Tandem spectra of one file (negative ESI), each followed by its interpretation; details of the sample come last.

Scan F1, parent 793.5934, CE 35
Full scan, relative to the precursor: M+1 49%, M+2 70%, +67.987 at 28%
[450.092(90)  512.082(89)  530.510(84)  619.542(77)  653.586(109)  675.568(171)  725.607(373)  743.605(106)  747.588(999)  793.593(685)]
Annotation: Ion formula probably C48H82NaO7-. Another ion of the same compound would help confirm this. Estimated probability 0.63. Elutes at 8.4 min.
Peaks:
- 747.588 = C47H80NaO5- (loss of CH2O2)
- 793.593 = C48H82NaO7- precursor

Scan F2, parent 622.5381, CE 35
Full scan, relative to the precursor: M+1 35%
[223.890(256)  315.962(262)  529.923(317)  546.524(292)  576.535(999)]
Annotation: Ion formula probably C38H72NO5-. Estimated probability 0.72. Elutes at 8.4 min.
Peaks:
- 546.524 = C36H68NO2- (loss of C2H4O3)
- 576.535 = C37H70NO3- (loss of CH2O2)

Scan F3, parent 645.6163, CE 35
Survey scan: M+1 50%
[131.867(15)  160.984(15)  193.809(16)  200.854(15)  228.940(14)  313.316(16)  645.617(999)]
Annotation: Likely inorganic or metal-containing ion. Estimated probability 0.65. Elutes at 8.7 min.

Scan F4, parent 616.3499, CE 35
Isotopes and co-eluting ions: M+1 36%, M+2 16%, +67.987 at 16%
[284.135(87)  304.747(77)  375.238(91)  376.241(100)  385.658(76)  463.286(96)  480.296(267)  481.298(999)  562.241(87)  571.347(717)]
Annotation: Tentative formulas, best first: C34H50NO9- (81% of fragment height). Elutes at 8.8 min.

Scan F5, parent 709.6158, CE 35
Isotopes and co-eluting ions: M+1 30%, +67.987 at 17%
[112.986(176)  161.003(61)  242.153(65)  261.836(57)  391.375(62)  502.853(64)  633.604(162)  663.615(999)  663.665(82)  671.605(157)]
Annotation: Tentatively the lipid Cer 42:2;O3 (C42H81NO4, [M+HCOO]-). What was isolated is the M+1 isotope of that ion. Estimated probability 0.66. Elutes at 8.8 min.

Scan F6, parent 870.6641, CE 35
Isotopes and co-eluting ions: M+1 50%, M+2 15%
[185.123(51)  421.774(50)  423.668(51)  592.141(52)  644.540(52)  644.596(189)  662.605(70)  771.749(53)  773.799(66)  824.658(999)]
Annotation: Ion formula probably C49H92NO11-. Estimated probability 0.81. Elutes at 9.0 min.
Peaks:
- 644.540 = C37H74NO7-
- 644.596 = C42H78NO3-
- 662.605 = C42H80NO4-
- 824.658 = C48H90NO9- (loss of CH2O2)

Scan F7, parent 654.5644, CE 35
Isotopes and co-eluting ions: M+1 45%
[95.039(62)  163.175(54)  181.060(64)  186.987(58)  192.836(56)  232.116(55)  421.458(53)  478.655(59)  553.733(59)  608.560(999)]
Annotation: Ion formula probably C39H76NO6-. Estimated probability 0.74. Elutes at 9.0 min.
Peaks:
- 232.116 = C10H18NO5-
- 608.560 = C38H74NO4- (loss of CH2O2)

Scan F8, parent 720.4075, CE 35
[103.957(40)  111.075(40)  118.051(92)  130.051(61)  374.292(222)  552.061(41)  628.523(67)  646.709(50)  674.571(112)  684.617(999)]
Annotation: Not annotated. The spectrum may be mixed. Elutes at 9.0 min.

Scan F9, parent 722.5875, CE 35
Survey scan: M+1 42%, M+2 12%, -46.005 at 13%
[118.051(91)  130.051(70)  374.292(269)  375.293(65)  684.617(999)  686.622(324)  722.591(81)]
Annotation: Composition C41H81NNaO7-; not identified further. Another ion of the same compound would help confirm this. Some main peaks are unassigned, so the spectrum may be mixed. Elutes at 9.1 min.

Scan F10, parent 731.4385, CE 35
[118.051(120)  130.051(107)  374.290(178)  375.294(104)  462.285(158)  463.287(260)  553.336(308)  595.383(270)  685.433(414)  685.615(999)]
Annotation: Mass differences fit CH2O2 to 685.433. The spectrum may be mixed. Elutes at 9.1 min.

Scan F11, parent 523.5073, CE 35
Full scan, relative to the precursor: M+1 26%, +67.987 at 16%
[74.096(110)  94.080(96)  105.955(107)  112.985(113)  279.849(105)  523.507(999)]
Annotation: Likely inorganic or metal-containing ion. Estimated probability 0.65. Elutes at 9.1 min.

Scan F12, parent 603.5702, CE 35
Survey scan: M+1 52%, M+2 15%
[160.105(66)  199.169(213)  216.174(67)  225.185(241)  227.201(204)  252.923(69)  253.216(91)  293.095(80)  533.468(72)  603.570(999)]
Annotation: Tentative formulas, best first: C40H75O3- (56% of fragment height). The first would be C40H76O3 as [M-H]-. If C40H75O3-: fragments: 253.216 C16H29O2-, 227.201 C14H27O2-, 225.185 C14H25O2-, 199.169 C12H23O2-. Elutes at 9.2 min.

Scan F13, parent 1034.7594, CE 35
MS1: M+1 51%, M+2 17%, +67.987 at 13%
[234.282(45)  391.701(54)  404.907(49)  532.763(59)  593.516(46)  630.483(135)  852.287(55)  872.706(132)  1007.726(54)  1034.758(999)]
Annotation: Mass differences fit C6H10O5 to 872.706. Elutes at 9.2 min.

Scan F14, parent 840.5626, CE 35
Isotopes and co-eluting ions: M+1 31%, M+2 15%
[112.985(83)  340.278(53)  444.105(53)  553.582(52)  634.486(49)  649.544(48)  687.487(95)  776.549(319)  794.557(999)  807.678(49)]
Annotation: Mass differences fit CH2O2 to 794.557, CH2O2 + H2O to 776.549. Elutes at 9.2 min.

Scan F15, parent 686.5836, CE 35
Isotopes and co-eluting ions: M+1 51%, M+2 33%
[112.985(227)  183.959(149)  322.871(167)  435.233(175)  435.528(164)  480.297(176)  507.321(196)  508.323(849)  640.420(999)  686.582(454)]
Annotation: Ion formula probably C41H81ClNO4-. Another ion of the same compound would help confirm this. Some main peaks are unassigned, so the spectrum may be mixed. Elutes at 9.2 min.

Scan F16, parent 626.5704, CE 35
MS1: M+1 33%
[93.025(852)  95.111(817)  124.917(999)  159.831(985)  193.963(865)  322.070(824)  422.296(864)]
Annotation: Ion formula probably C38H76NO5-. Some main peaks are unassigned, so the spectrum may be mixed. Elutes at 9.2 min.

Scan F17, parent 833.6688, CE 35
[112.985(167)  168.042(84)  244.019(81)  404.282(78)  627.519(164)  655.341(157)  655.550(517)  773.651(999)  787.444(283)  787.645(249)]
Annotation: [M+HCOO]- of SM 40:0;O2, C45H93N2O6P. The spectrum may be mixed. Elutes at 9.2 min.

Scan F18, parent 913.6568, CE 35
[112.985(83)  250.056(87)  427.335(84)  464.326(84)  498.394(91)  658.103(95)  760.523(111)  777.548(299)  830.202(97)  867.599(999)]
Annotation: Ion formula probably C48H95N2NaO10P-. Another ion of the same compound would help confirm this. Estimated probability 0.61. The spectrum may be mixed. Elutes at 9.3 min.
Peaks:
- 112.985 = C2H2NaO4-
- 867.599 = C47H89NaO10P- (loss of CH6N2)

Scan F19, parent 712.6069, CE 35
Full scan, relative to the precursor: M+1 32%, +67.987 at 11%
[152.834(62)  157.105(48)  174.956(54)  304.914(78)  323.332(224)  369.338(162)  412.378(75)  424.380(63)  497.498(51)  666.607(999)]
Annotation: Tentatively the lipid Cer 41:1;O4 (C41H81NO5, [M+HCOO]-). Estimated probability 0.64. Elutes at 9.3 min.
Peaks:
- 323.332 = C22H43O-
- 369.338 = C23H45O3-
- 412.378 = C25H50NO3-
- 424.380 = C26H50NO3-
- 666.607 = C41H80NO5- (loss of CH2O2)

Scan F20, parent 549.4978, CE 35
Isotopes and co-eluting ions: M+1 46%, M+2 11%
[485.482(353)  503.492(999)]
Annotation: Tentative formulas, best first: C34H65N2O3- (73% of fragment height). If C34H65N2O3-: fragments: 503.492 C33H63N2O-, 485.482 C33H61N2-. Mass differences fit CH2O2 to 503.492, CH2O2 + H2O to 485.482. Elutes at 9.3 min.

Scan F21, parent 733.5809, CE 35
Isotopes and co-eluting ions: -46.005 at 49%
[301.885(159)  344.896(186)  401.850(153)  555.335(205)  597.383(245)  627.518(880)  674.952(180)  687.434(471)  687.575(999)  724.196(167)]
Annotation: Mass differences fit CH2O2 to 687.575. Elutes at 9.4 min.

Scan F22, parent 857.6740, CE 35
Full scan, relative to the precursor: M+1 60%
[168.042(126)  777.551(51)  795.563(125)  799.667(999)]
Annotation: Probably SM 41:2;O2, C46H91N2O6P, as [M+CH3COO]-. Estimated probability 0.78. Elutes at 9.6 min.
Peaks:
- 168.042 = C4H11NO4P-
- 799.667 = C46H92N2O6P- (loss of C2H2O2)

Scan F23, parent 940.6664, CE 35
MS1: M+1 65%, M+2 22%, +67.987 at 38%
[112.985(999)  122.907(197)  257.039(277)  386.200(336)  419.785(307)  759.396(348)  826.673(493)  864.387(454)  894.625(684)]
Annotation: Ion formula probably C50H95NNaO13-. Another ion of the same compound would help confirm this. Estimated probability 0.68. Elutes at 9.7 min.
Peaks:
- 112.985 = C2H2NaO4-
- 894.625 = C48H89NNaO12- (loss of C2H6O)

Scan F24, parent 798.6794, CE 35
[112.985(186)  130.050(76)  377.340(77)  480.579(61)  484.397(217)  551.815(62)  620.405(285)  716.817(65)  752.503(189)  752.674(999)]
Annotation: Ion formula probably C47H92NO8-. Estimated probability 0.59. The spectrum may be mixed. Elutes at 10.0 min.
Peaks:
- 130.050 = C5H8NO3-
- 377.340 = C25H45O2-
- 484.397 = C28H54NO5-
- 752.674 = C46H90NO6- (loss of CH2O2)

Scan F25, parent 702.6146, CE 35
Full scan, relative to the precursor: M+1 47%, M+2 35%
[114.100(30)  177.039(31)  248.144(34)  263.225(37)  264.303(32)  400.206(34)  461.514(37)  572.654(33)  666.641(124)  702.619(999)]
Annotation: Tentative formulas, best first: C42H85ClNO4- (40% of fragment height). Mass differences fit HCl to 666.641. Elutes at 10.1 min.

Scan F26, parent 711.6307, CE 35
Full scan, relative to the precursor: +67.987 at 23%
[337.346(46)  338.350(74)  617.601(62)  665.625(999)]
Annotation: Composition C43H84NO6-; not identified further. What was isolated is the M+1 isotope of that ion. Estimated probability 0.91. Elutes at 10.2 min.

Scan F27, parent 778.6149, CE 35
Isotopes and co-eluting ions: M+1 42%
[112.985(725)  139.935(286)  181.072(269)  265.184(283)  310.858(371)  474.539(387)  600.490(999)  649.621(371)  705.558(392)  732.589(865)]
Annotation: Ion formula probably C44H85NNaO8-. Another ion of the same compound would help confirm this. Estimated probability 0.73. Elutes at 10.2 min.
Peaks:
- 112.985 = C2H2NaO4-
- 181.072 = C6H13O6-
- 600.490 = C36H67NNaO4-

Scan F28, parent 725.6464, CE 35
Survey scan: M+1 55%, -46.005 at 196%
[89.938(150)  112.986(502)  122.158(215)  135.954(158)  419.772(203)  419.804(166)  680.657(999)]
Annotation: Composition C44H86NO6-; not identified further. What was isolated is the M+1 isotope of that ion. Elutes at 10.5 min.

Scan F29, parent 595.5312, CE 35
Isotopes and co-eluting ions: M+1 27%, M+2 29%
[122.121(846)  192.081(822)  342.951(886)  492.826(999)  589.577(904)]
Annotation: Likely inorganic or metal-containing ion. Estimated probability 0.65. Elutes at 10.6 min.

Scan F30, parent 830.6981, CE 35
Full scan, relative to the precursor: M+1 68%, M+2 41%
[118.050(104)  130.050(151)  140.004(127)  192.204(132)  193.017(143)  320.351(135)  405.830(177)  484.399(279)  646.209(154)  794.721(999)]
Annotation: Mass differences fit HCl to 794.721. Elutes at 10.6 min.

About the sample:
Organism or sample type: Homo sapiens
Acquired on: Obitrap ID-X Tribrid
Study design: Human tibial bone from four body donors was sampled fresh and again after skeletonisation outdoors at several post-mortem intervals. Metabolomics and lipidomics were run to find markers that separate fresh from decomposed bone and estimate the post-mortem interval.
Sample: time: 219 days post-mortem; decomposition stage: Skeletonised; material: tibial bone; clinical group: deceased body donor; method: HILIC, negative ESI, metabolomics
Title: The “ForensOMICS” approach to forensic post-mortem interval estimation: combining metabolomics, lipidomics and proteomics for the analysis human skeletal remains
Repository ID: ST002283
